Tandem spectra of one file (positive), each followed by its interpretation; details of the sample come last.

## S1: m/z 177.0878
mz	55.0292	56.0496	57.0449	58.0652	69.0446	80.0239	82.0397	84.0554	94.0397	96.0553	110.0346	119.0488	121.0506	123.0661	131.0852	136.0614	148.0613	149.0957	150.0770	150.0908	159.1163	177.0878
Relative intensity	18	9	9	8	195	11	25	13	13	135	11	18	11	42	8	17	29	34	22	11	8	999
label	C2H3N2+ (loss of C5H6N4)	C3H6N+ (loss of C4H3N5)	C2H5N2+ (loss of C5H4N4)	-	C3H5N2+ (loss of C4H4N4)	C3H2N3+ (loss of C4H7N3)	C3H4N3+ (loss of C4H5N3)	C3H6N3+ (loss of C4H3N3)	C4H4N3+ (loss of C3H5N3)	C4H6N3+ (loss of C3H3N3)	-	-	C5H5N4+ (loss of C2H4N2)	C5H7N4+ (loss of C2H2N2)	-	C5H6N5+ (loss of C2H3N)	C6H6N5+ (loss of CH3N)	-	C6H8N5+ (loss of HCN)	-	-	precursor
Ion C7H9N6+, likely [M+H]+ of C7H8N6; structure open. (p = 0.74). tR 261 s.

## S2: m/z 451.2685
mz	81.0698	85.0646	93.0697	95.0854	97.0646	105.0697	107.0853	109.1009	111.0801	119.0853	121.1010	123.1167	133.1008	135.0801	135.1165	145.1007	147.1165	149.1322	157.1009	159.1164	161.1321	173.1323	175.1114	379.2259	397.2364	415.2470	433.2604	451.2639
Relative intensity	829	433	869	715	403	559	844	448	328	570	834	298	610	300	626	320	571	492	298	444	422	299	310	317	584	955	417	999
Precursor loses 2 H2O to 415.2470, 3 H2O to 397.2364. By mass alone: 173.1323 C13H17+, 161.1321 C12H17+, 159.1164 C12H15+, 157.1009 C12H13+, 149.1322 C11H17+, 147.1165 C11H15+, 145.1007 C11H13+, 135.1165 C10H15+, 135.0801 C9H11O+, 133.1008 C10H13+, 123.1167 C9H15+, 121.1010 C9H13+, 119.0853 C9H11+, 111.0801 C7H11O+, 109.1009 C8H13+, 107.0853 C8H11+, 105.0697 C8H9+, 97.0646 C6H9O+, 95.0854 C7H11+, 93.0697 C7H9+, 85.0646 C5H9O+, 81.0698 C6H9+. No formula scored well. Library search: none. tR 269 s.

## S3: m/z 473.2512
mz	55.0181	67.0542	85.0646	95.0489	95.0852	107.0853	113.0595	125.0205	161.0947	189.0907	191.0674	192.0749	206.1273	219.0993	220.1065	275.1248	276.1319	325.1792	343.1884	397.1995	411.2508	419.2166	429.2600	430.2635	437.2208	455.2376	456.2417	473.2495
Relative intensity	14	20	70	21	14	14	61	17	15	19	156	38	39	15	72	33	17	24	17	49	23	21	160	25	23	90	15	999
label	C3H3O+	C5H7+	C5H9O+	C6H7O+	C7H11+	C8H11+	C6H9O2+	C4H6NaO3+	-	C12H13O2+	C9H12NaO3+	-	-	C11H16NaO3+	-	C14H20NaO4+ (loss of C11H18O3)	C14H21NaO4+•	-	-	-	C24H36NaO4+ (loss of CH2O3)	-	C24H38NaO5+ (loss of CO2)	-	-	-	-	precursor
Ion C25H38NaO7+, likely [M+Na]+ of C25H38O7; structure open. This scan alone may not settle the call. (p = 0.79). tR 269 s.

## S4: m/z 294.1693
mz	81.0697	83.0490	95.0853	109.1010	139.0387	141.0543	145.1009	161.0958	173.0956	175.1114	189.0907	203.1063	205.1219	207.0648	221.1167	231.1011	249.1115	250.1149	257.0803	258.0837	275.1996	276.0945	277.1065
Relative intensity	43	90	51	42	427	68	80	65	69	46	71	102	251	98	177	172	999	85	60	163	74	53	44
label	C6H9+	C5H7O+	C7H11+ (loss of C9H13NO4)	C8H13+ (loss of C8H11NO4)	C7H7O3+ (loss of C9H17NO)	C7H9O3+ (loss of C9H15NO)	C11H13+ (loss of C5H11NO4)	C11H13O+ (loss of C5H11NO3)	C12H13O+ (loss of C4H11NO3)	C12H15O+ (loss of C4H9NO3)	C12H13O2+ (loss of C4H11NO2)	C13H15O2+ (loss of C3H9NO2)	C13H17O2+ (loss of C3H7NO2)	C11H11O4+ (loss of C5H13N)	C13H17O3+ (loss of C3H7NO)	C14H15O3+ (loss of C2H9NO)	C14H17O4+ (loss of C2H7N)	-	-	-	-	-	-
Tentative composition C16H24NO4+. (p = 0.81). tR 266 s.

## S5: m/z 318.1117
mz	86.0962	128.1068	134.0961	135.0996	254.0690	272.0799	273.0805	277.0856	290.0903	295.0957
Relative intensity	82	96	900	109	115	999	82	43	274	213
By mass alone: 134.0961 C9H12N+, 128.1068 C7H14NO+, 86.0962 C5H12N+. No formula scored well. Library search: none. tR 265 s.

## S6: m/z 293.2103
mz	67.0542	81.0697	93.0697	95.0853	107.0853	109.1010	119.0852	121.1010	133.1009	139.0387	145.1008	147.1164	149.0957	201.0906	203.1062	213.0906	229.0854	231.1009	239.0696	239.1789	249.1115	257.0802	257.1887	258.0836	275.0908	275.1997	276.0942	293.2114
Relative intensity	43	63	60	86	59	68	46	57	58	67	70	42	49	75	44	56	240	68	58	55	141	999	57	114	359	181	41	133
Composition C18H29O3+; not identified further. Some main peaks are unassigned, so the spectrum may be mixed. tR 264 s.

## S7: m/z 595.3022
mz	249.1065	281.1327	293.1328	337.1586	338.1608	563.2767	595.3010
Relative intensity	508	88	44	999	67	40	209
label	-	C22H17+	C23H17+	C25H21O+	-	C35H40NaO5+ (loss of CH4O)	precursor
Tentative composition C36H44NaO6+. This ion alone may not settle the call. (p = 0.83). tR 268 s.

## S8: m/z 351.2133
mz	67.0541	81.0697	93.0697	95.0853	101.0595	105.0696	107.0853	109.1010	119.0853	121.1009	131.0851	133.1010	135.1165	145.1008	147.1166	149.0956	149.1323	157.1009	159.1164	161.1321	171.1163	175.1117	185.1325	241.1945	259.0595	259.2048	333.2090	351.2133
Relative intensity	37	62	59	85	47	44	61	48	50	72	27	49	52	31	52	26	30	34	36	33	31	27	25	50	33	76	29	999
label	C5H7+	C6H9+	C7H9+	C7H11+	C5H9O2+	C8H9+	C8H11+	C8H13+	C9H11+	C9H13+	C10H11+	C10H13+	C10H15+	C11H13+	C11H15+	C10H13O+	C11H17+	C12H13+ (loss of C6H19NaO5)	C12H15+ (loss of C6H17NaO5)	C12H17+ (loss of C6H15NaO5)	C13H15+ (loss of C5H17NaO5)	C12H15O+ (loss of C6H17NaO4)	C14H17+ (loss of C4H15NaO5)	-	-	C18H27O+ (loss of H5NaO4)	-	precursor
Ion C18H32NaO5+, likely [M+Na]+ of C18H32O5; structure open. This ion alone may not settle the call. (p = 0.70). tR 271 s.

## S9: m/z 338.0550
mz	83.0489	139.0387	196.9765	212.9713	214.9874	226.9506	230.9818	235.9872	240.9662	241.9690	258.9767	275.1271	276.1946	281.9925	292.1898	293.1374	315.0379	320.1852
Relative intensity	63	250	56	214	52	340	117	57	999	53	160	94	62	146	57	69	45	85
Reads as inorganic or metal-containing ion. This scan alone may not settle the call. (p = 0.78). tR 263 s.

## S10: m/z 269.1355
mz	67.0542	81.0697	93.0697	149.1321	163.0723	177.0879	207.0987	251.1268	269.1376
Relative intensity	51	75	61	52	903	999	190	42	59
By mass alone: 93.0697 C7H9+, 81.0697 C6H9+, 67.0542 C5H7+. Formula candidates: C12H22NaO5+, score 0.36. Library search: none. tR 264 s.

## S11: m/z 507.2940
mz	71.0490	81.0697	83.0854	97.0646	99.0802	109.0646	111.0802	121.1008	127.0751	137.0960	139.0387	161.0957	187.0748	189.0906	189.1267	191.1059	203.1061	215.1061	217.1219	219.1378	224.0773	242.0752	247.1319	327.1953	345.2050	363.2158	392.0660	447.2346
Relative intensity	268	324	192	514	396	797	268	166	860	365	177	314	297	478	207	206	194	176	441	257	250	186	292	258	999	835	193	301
label	C4H7O+	C6H9+	C6H11+	C6H9O+	C6H11O+	C7H9O+	C7H11O+	C9H13+	C7H11O2+	C9H13O+	C7H7O3+	C11H13O+	C12H11O2+	C12H13O2+	C13H17O+	C12H15O2+	C13H15O2+	C14H15O2+	C14H17O2+	C14H19O2+	-	-	C15H19O3+	C21H27O3+ (loss of C7H16O5)	C21H29O4+ (loss of C7H14O4)	C21H31O5+ (loss of C7H12O3)	-	-
Tentative composition C28H43O8+. (p = 0.81). tR 259 s.

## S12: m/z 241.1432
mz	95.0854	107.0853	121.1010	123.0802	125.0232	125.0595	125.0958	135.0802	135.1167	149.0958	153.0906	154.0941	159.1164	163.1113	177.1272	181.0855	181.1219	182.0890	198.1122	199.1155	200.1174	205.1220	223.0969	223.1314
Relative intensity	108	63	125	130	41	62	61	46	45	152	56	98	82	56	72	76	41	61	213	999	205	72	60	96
Ion C13H21O4+, likely [M+H]+ of C13H20O4; structure open. Some main peaks are unassigned, so the spectrum may be mixed. tR 267 s.

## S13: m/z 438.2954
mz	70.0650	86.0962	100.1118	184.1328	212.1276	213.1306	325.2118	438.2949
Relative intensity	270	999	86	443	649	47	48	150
label	C4H8N+	C5H12N+	C6H14N+	C10H18NO2+	C11H18NO3+	-	C17H29N2O4+ (loss of C6H11NO)	precursor
Ion C23H40N3O5+, likely [M+H]+ of C23H39N3O5; structure open. Class: Peptidomimetics. (p = 0.81). tR 265 s.

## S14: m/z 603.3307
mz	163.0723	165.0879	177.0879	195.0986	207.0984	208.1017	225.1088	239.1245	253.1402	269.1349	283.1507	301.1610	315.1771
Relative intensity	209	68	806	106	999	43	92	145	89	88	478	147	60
No formula scored well. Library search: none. tR 261 s.

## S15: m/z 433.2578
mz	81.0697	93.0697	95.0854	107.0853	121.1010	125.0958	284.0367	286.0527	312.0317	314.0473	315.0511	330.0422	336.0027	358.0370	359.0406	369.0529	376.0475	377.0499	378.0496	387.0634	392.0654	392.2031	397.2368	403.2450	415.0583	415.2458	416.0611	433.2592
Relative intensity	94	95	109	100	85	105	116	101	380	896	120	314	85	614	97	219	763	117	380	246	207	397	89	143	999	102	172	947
Composition C25H37O6+; not identified further. This scan alone may not settle the call. Some main peaks are unassigned, so the spectrum may be mixed. tR 267 s.

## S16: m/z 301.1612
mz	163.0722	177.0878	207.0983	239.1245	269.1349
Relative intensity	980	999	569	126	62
label	C6H7N6+ (loss of C5H14O4)	-	C8H11N6O+ (loss of C3H10O3)	C9H15N6O2+ (loss of C2H6O2)	C10H17N6O3+ (loss of CH4O)
Ion C11H21N6O4+, likely [M+H]+ of C11H20N6O4; structure open. (p = 0.90). tR 262 s.
Chance of each structure: 0.18 COCNc1nc(N(CO)COC)nc(N(CO)COC)n1 as [M+H-H2O]+; 0.07 COCNc1nc(NC(C)=O)nc(N(COC)COC)n1 as [M+H]+; 0.06 COCN(CO)c1nc(NCO)nc(N(COC)COC)n1 as [M+H-H2O]+; 0.04 COCNc1nc(N(C)COC)nc(N(C=O)COC)n1 as [M+H]+; 0.65 other

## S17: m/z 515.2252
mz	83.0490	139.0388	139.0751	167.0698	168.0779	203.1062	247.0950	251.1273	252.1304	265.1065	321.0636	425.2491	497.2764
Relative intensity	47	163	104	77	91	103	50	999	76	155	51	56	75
label	C5H7O+	C7H7O3+	C8H11O2+	C9H11O3+	-	C13H15O2+	C14H15O4+	C14H19O4+	-	C14H17O5+	-	-	-
Tentative composition C28H35O9+. (p = 0.51). tR 260 s.

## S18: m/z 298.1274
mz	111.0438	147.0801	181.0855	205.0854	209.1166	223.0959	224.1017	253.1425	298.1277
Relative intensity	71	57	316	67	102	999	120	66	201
label	C6H7O2+ (loss of C8H13NO4)	C10H11O+ (loss of C4H9NO5)	C10H13O3+ (loss of C4H7NO3)	C12H13O3+ (loss of C2H7NO3)	C12H17O3+ (loss of C2H3NO3)	C12H15O4+ (loss of C2H5NO2)	-	-	precursor
Tentative composition C14H20NO6+. (p = 0.81). tR 264 s.

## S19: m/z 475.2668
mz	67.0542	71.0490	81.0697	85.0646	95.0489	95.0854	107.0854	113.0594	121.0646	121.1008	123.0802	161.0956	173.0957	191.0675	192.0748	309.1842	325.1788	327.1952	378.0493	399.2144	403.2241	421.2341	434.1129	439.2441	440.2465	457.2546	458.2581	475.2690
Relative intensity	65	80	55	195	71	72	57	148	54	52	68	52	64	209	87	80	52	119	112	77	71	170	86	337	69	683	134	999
Tentative composition C27H39O7+. This scan alone may not settle the call. tR 265 s.

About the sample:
Organism: Alternaria
Mass spectrometer: Q Exactive
Study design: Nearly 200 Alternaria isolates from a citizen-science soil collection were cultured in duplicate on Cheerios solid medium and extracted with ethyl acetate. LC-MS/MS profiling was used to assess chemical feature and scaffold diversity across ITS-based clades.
Extract: ethyl acetate
Method: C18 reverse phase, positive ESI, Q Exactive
Time: 3 weeks
Material: fungal culture extract
Study: Chemical and Genetic Fungal Diversity
Accession: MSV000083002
